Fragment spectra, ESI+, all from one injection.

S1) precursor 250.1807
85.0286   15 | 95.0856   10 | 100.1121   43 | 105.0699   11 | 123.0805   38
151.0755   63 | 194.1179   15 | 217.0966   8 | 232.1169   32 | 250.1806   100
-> Best ion formula, uncertain: C15H24NO2+. Confidence 0.82. Observed at 261 s.
Assigned peaks: 85.0286: C4H5O2+; 95.0856: C7H11+; 100.1121: C6H14N+; 105.0699: C8H9+; 151.0755: C9H11O2+; 194.1179: C11H16NO2+; 250.1806: C15H24NO2+ precursor

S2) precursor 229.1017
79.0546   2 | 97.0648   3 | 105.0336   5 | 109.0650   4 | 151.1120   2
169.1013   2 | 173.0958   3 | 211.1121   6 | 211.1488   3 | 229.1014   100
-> Best ion formula, uncertain: C18H13+. Possibly formed in the source. Observed at 262 s.

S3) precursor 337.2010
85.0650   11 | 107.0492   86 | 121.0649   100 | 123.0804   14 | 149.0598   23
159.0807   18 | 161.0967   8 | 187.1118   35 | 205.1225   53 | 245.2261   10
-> Ion C19H29O5+, likely [M+H]+ of C19H28O5; structure open. Confidence 0.72. Observed at 269 s.
Assigned peaks: 85.0650: C5H9O+; 107.0492: C7H7O+; 121.0649: C8H9O+; 149.0598: C9H9O2+; 159.0807: C11H11O+; 161.0967: C11H13O+; 187.1118: C13H15O+; 205.1225: C13H17O2+

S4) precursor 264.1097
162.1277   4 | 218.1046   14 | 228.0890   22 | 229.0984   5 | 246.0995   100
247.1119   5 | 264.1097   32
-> Best ion formula, uncertain: C18H15O2+. What was isolated is the M+1 isotope of that ion. Observed at 269 s.

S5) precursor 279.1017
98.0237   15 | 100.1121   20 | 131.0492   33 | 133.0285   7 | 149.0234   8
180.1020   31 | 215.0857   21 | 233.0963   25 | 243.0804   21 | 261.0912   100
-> Ion C18H15O3+, likely [M+H]+ of C18H14O3; structure open. Confidence 0.83. Observed at 273 s.
Assigned peaks: 131.0492: C9H7O+; 133.0285: C8H5O2+; 149.0234: C8H5O3+; 215.0857: C17H11+; 233.0963: C17H13O+; 243.0804: C18H11O+; 261.0912: C18H13O2+

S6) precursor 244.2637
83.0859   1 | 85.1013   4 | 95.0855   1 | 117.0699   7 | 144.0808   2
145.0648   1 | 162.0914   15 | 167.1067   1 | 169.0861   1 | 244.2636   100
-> Best ion formula, uncertain: C15H34NO+. Observed at 274 s.

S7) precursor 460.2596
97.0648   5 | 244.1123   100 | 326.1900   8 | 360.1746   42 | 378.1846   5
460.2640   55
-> Candidate ion formulas, none certain: C28H34N3O3+, score 0.68. If right, neutral C28H33N3O3, [M+H]+. Under C28H34N3O3+: main product ions: 378.1846 C27H24NO+, 360.1746 C27H22N+, 326.1900 C24H24N+, 244.1123 C18H14N+, 97.0648 C6H9O+. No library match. Observed at 274 s.

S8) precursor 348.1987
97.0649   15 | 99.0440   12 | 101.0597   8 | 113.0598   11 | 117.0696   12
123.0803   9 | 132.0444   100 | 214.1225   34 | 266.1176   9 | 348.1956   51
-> By mass alone: 117.0696 C9H9+, 113.0598 C6H9O2+, 101.0597 C5H9O2+, 99.0440 C5H7O2+, 97.0649 C6H9O+. Formula: undetermined. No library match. Observed at 275 s.

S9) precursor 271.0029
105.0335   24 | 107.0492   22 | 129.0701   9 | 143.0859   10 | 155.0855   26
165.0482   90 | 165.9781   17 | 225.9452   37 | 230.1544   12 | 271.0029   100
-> Best ion formula, uncertain: C10H11N2OS3+. Confidence 0.56. Observed at 276 s.
Assigned peaks: 105.0335: C7H5O+; 107.0492: C7H7O+; 129.0701: C10H9+; 165.0482: C8H9N2S+; 165.9781: C7H4NS2+; 271.0029: C10H11N2OS3+ precursor

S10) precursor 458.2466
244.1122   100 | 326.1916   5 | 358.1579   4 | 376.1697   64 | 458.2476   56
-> Candidate ion formulas, none certain: C25H36N3O3S+, score 0.09. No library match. Observed at 277 s.

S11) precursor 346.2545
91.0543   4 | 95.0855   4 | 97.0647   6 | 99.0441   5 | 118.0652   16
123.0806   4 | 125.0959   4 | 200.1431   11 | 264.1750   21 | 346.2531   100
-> By mass alone: 125.0959 C8H13O+, 118.0652 C8H8N+, 99.0441 C5H7O2+, 97.0647 C6H9O+, 95.0855 C7H11+, 91.0543 C7H7+. Formula: undetermined. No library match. Observed at 286 s.

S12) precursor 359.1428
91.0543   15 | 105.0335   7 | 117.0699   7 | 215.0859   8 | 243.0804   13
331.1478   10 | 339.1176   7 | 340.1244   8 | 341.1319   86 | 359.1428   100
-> Mass differences fit H2O to 341.1319, CO to 331.1478. Candidate ion formulas, none certain: C27H19O+, score 0.50; C19H23N2O3S+, score 0.49. Under C27H19O+: fragment formulas: 341.1319 C27H17+, 331.1478 C26H19+, 243.0804 C18H11O+, 215.0859 C17H11+, 117.0699 C9H9+, 105.0335 C7H5O+, 91.0543 C7H7+. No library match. Observed at 290 s.

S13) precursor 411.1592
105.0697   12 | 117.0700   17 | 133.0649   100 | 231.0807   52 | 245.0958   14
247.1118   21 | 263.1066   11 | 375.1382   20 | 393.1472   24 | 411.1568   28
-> Ion C27H23O4+, likely [M+H]+ of C27H22O4; structure open. Confidence 0.78. Observed at 293 s.
Assigned peaks: 105.0697: C8H9+; 117.0700: C9H9+; 133.0649: C9H9O+; 231.0807: C17H11O+; 245.0958: C18H13O+; 247.1118: C18H15O+; 263.1066: C18H15O2+; 375.1382: C27H19O2+; 411.1568: C27H23O4+ precursor

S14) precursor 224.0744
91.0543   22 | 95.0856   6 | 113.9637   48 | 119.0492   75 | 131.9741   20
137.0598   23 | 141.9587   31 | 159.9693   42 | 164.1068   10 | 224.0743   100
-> Best ion formula, uncertain: C11H14NO2S+. Confidence 0.74. Observed at 295 s.
Assigned peaks: 91.0543: C7H7+; 95.0856: C7H11+; 113.9637: C3NO2S+; 119.0492: C8H7O+; 137.0598: C8H9O2+; 164.1068: C10H14NO+; 224.0743: C11H14NO2S+ precursor

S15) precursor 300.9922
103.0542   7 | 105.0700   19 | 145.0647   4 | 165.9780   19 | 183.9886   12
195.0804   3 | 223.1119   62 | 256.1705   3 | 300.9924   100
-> Best ion formula, uncertain: C14H9N2S3+. The call may need more than this one scan. Observed at 297 s.

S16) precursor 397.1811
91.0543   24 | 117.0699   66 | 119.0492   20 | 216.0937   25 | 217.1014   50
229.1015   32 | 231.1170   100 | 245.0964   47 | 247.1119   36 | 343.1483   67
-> Best ion formula, uncertain: C24H26FO4+. Confidence 0.51. Observed at 301 s.
Assigned peaks: 91.0543: C7H7+; 117.0699: C9H9+; 119.0492: C8H7O+; 231.1170: C18H15+; 247.1119: C18H15O+

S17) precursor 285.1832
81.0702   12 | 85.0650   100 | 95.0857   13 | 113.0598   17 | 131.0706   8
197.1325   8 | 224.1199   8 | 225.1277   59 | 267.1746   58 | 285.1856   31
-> By mass alone: 131.0706 C6H11O3+, 113.0598 C6H9O2+, 95.0857 C7H11+, 85.0650 C5H9O+, 81.0702 C6H9+. Formula: undetermined. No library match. Observed at 301 s.

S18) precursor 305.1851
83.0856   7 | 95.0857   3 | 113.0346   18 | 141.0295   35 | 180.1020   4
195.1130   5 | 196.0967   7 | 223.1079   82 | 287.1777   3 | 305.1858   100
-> By mass alone: 141.0295 C5H5N2O3+, 113.0346 C4H5N2O2+, 83.0856 C6H11+. Formula: undetermined. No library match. Observed at 302 s.

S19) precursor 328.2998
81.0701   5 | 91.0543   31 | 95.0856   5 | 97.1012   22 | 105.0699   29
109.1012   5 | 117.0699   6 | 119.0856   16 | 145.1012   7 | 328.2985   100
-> Best ion formula, uncertain: C23H38N+. Confidence 0.84. Observed at 304 s.
Assigned peaks: 81.0701: C6H9+; 91.0543: C7H7+; 95.0856: C7H11+; 97.1012: C7H13+; 105.0699: C8H9+; 109.1012: C8H13+; 117.0699: C9H9+; 119.0856: C9H11+; 145.1012: C11H13+; 328.2985: C23H38N+ precursor

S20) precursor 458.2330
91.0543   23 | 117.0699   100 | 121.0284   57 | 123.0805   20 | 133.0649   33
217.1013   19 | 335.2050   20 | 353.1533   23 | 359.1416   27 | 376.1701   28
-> Candidate ion formulas, none certain: C29H32NO4+, score 0.82. If right, neutral C29H31NO4, [M+H]+. Under C29H32NO4+: assigned ions: 376.1701 C27H22NO+, 353.1533 C25H21O2+, 217.1013 C17H13+, 133.0649 C9H9O+, 121.0284 C7H5O2+, 117.0699 C9H9+, 91.0543 C7H7+. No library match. Observed at 305 s.

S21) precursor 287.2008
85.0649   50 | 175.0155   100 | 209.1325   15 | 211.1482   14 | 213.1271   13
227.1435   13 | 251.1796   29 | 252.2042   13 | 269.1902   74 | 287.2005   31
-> Ion formula C19H27O2+; adduct and structure open. Confidence 1.00. Observed at 311 s.
Assigned peaks: 85.0649: C5H9O+; 209.1325: C16H17+; 211.1482: C16H19+; 213.1271: C15H17O+; 227.1435: C16H19O+; 251.1796: C19H23+; 269.1902: C19H25O+; 287.2005: C19H27O2+ precursor

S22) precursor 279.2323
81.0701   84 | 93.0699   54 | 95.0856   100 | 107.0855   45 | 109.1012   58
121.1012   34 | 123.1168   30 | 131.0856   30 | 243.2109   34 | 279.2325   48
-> Best ion formula, uncertain: C18H31O2+. A better scan would help confirm this. Confidence 0.76. Observed at 312 s.
Assigned peaks: 81.0701: C6H9+; 93.0699: C7H9+; 95.0856: C7H11+; 107.0855: C8H11+; 109.1012: C8H13+; 121.1012: C9H13+; 123.1168: C9H15+; 131.0856: C10H11+; 243.2109: C18H27+; 279.2325: C18H31O2+ precursor

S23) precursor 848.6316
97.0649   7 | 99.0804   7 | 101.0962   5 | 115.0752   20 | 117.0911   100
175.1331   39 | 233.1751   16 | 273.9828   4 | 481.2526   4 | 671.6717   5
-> Likely CC(O)COC(C)COC(C)COC(C)COC(C)COC(C)COC(C)COC(C)COC(C)COC(C)COC(C)COC(C)COC(C)COC(C)CO (C42H86O15, [M+NH4]+). Confidence 0.77. Observed at 312 s.
Candidates for C42H86O15 [M+NH4]+, with the chance of each: CC(O)COC(C)COC(C)COC(C)COC(C)COC(C)COC(C)COC(C)COC(C)COC(C)COC(C)COC(C)COC(C)COC(C)CO (77%); not listed (23%)
Assigned peaks: 97.0649: C6H9O+; 99.0804: C6H11O+; 101.0962: C6H13O+; 115.0752: C6H11O2+; 117.0911: C6H13O2+; 175.1331: C9H19O3+; 233.1751: C12H25O4+

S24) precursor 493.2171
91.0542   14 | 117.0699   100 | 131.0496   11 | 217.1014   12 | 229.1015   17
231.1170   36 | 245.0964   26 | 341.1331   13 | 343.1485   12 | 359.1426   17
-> Candidate ion formulas, none certain: C36H29O2+, score 0.59. Under C36H29O2+: fragment formulas: 359.1426 C27H19O+, 343.1485 C27H19+, 341.1331 C27H17+, 245.0964 C18H13O+, 231.1170 C18H15+, 229.1015 C18H13+, 217.1014 C17H13+, 131.0496 C9H7O+, 117.0699 C9H9+, 91.0542 C7H7+. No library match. Observed at 317 s.

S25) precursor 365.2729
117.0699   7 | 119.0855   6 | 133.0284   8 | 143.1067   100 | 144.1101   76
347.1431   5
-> By mass alone: 143.1067 C8H15O2+, 119.0855 C9H11+, 117.0699 C9H9+. Formula: undetermined. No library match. Observed at 319 s.

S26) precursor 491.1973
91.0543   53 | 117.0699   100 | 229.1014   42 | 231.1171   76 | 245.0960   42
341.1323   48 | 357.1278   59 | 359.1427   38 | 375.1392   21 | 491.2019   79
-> By mass alone: 117.0699 C9H9+, 91.0543 C7H7+. Candidate ion formulas, none certain: C31H27N2O4+, score 0.15. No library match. Observed at 321 s.

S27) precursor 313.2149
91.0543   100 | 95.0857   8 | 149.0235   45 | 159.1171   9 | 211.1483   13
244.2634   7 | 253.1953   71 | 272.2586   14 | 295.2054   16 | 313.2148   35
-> Best ion formula, uncertain: C19H30NaO2+. Another ion of the same compound would help confirm this. Confidence 0.83. Observed at 322 s.
Assigned peaks: 91.0543: C7H7+; 95.0857: C7H11+; 159.1171: C12H15+; 211.1483: C16H19+; 253.1953: C19H25+; 313.2148: C19H30NaO2+ precursor

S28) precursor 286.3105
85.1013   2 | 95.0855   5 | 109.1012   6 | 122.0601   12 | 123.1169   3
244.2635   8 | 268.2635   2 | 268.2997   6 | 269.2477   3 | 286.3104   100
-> Ion C18H40NO+, likely [M+H]+ of C18H39NO; structure open. Confidence 0.86. Observed at 323 s.
Assigned peaks: 85.1013: C6H13+; 95.0855: C7H11+; 109.1012: C8H13+; 123.1169: C9H15+; 244.2635: C15H34NO+; 268.2997: C18H38N+; 286.3104: C18H40NO+ precursor

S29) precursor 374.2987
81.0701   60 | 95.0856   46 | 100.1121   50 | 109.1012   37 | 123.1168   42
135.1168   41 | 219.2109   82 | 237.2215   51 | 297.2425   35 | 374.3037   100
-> By mass alone: 135.1168 C10H15+, 123.1168 C9H15+, 109.1012 C8H13+, 100.1121 C6H14N+, 95.0856 C7H11+, 81.0701 C6H9+. Formula: undetermined. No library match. Observed at 323 s.

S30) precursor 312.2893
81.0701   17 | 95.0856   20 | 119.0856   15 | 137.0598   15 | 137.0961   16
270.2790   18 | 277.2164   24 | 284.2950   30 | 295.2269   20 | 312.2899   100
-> Best ion formula, uncertain: C19H38NO2+. Confidence 0.66. Observed at 324 s.
Assigned peaks: 81.0701: C6H9+; 95.0856: C7H11+; 119.0856: C9H11+; 137.0961: C9H13O+; 270.2790: C17H36NO+; 284.2950: C18H38NO+; 312.2899: C19H38NO2+ precursor

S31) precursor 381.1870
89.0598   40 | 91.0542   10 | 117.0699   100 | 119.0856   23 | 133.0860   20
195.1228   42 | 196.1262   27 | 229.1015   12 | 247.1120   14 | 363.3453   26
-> By mass alone: 133.0860 C6H13O3+, 119.0856 C9H11+, 117.0699 C9H9+, 91.0542 C7H7+, 89.0598 C4H9O2+. Formula: undetermined. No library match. Observed at 329 s.

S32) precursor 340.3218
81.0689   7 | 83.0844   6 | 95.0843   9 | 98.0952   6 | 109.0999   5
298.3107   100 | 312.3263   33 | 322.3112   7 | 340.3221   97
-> Mass differences fit CO to 312.3263, C2H2O to 298.3107. Candidate ion formulas, none certain: C21H42NO2+, score 0.82. If right, neutral C21H41NO2, [M+H]+. Under C21H42NO2+: main product ions: 322.3112 C21H40NO+, 312.3263 C20H42NO+, 298.3107 C19H40NO+. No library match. Observed at 338 s.

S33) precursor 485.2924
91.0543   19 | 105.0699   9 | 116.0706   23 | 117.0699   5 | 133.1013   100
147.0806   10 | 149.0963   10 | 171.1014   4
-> By mass alone: 149.0963 C10H13O+, 133.1013 C10H13+, 117.0699 C9H9+, 116.0706 C5H10NO2+, 105.0699 C8H9+, 91.0543 C7H7+. Formula: undetermined. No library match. Observed at 339 s.

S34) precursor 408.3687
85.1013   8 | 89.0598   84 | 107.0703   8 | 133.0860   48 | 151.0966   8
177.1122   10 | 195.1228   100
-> [M+NH4]+ of C22H46O5; a weak lead is 2-[2-[2-(2-tetradecoxyethoxy)ethoxy]ethoxy]ethanol, CCCCCCCCCCCCCCOCCOCCOCCOCCO or something close to it. Confidence 0.64. Observed at 343 s.
Candidates for C22H46O5 [M+NH4]+, with the chance of each: 2-[2-[2-(2-tetradecoxyethoxy)ethoxy]ethoxy]ethanol, CCCCCCCCCCCCCCOCCOCCOCCOCCO (64%); not listed (36%)
Assigned peaks: 85.1013: C6H13+; 107.0703: C4H11O3+; 151.0966: C6H15O4+; 195.1228: C8H19O5+

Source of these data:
Species: Marinobacter
MS platform: Q Exactive
Preparation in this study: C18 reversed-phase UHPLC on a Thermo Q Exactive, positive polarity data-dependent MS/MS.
Treatment: iron 3 mM
Title: Bacterial inhibitory zone exp 20190118
